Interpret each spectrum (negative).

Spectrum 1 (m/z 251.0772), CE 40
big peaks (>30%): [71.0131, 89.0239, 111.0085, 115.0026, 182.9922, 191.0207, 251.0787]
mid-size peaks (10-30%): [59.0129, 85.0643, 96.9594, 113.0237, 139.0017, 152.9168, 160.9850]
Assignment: Precursor loses C6H10O5 to 89.0239, C6H12O6 to 71.0131. Formula: undetermined. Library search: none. The spectrum may be mixed. Eluted at 2.0 min.

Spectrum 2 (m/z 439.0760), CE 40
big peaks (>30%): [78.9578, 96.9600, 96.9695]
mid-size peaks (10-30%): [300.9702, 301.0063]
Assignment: Likely inorganic or metal-containing ion. A better scan would help confirm this. Estimated probability 0.78. Eluted at 1.9 min.

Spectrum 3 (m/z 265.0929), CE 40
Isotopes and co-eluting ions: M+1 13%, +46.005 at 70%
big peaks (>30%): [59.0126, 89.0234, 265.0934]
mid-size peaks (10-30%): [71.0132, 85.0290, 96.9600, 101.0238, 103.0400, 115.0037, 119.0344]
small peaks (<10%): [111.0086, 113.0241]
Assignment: Precursor loses C6H10O4 to 119.0344, C6H10O5 to 103.0400, C6H12O6 to 85.0290. Formula: undetermined. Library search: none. Eluted at 1.9 min.

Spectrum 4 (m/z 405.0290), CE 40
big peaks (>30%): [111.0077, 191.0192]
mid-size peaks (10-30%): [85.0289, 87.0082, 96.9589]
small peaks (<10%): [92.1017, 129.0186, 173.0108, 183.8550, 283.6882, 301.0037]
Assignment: Formula: undetermined. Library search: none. Eluted at 1.9 min.

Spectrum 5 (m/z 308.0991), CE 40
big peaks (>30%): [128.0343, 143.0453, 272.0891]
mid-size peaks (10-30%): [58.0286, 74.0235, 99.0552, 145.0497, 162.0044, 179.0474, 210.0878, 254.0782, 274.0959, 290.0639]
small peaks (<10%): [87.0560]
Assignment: Best ion formula, uncertain: C11H18NO9-. This ion alone may not settle the call. The spectrum may be mixed. Eluted at 2.0 min.

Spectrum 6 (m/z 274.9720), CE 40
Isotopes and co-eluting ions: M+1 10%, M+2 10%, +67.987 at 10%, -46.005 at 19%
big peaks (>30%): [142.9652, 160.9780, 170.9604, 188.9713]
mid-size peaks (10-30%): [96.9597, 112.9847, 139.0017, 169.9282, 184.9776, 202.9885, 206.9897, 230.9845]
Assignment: Likely inorganic or metal-containing ion. Estimated probability 0.80. Eluted at 2.0 min.

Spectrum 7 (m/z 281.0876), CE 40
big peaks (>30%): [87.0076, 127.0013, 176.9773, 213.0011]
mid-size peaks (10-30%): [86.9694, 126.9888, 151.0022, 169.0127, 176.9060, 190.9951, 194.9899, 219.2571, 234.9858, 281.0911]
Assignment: Composition C10H17O9-; not identified further. A better scan would help confirm this. Some main peaks are unassigned, so the spectrum may be mixed. The spectrum may be mixed. Eluted at 2.0 min.

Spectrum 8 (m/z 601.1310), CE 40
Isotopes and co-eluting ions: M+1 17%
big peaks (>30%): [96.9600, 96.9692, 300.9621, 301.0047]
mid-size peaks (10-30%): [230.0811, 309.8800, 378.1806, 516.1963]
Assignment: Likely inorganic or metal-containing ion. A better scan would help confirm this. Estimated probability 0.78. Eluted at 2.0 min.

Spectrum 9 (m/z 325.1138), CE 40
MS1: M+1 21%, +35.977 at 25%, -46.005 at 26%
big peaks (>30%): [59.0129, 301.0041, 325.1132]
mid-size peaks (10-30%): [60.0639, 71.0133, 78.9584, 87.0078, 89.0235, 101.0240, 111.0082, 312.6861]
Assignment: Composition C12H21O10-; not identified further. A better scan would help confirm this. Estimated probability 0.92. Eluted at 2.0 min.
Assigned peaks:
m/z 59.0129 C2H3O2-
m/z 71.0133 C3H3O2-
m/z 87.0078 C3H3O3-
m/z 89.0235 C3H5O3-
m/z 101.0240 C4H5O3-
m/z 111.0082 C5H3O3-
m/z 325.1132 C12H21O10- precursor

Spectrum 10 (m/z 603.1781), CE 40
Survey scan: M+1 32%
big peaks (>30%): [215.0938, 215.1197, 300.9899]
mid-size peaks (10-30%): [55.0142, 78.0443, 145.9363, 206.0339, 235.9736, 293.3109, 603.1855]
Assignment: Best ion formula, uncertain: C22H35O19-. A better scan would help confirm this. Some main peaks are unassigned, so the spectrum may be mixed. Eluted at 2.0 min.

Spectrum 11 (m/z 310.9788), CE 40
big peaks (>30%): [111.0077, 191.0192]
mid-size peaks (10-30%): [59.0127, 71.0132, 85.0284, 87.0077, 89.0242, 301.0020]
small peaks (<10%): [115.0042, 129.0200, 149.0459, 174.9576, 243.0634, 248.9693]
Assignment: Candidate ion formulas, none certain: C10H8BrN4O3-, score 0.47. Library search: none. The spectrum may be mixed. Eluted at 1.9 min.

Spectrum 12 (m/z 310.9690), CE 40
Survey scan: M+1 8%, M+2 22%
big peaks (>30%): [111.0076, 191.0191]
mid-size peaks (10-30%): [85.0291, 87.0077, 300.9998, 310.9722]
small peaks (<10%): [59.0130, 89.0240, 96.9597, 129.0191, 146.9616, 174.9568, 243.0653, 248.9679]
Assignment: Formula: undetermined. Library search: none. Eluted at 2.0 min.

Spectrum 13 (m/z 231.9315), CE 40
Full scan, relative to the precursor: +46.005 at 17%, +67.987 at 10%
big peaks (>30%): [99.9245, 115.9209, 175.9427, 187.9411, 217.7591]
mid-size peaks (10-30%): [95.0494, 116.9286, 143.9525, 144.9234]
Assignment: Likely inorganic or metal-containing ion. Estimated probability 0.80. Eluted at 1.9 min.

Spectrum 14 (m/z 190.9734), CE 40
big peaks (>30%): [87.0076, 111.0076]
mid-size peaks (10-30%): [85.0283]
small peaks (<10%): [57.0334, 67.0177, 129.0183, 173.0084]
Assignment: Formula: undetermined. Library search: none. The spectrum may be mixed. Eluted at 2.0 min.

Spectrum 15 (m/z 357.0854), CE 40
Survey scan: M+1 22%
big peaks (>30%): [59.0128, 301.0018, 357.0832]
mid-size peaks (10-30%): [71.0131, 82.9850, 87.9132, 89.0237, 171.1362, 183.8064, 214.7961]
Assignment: Formula: undetermined. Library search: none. Eluted at 2.0 min.

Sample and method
Organism or sample type: Triticum aestivum
Instrument: Thermo Q Exactive HF-X Orbitrap
Study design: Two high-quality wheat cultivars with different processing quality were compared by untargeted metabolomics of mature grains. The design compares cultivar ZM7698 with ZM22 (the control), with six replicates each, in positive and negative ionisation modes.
Material: grain
Method: negative polarity, C18
Extract: 80% methanol
Strain: Zhoumai 22
Run details: sample source: wheat grains
Title: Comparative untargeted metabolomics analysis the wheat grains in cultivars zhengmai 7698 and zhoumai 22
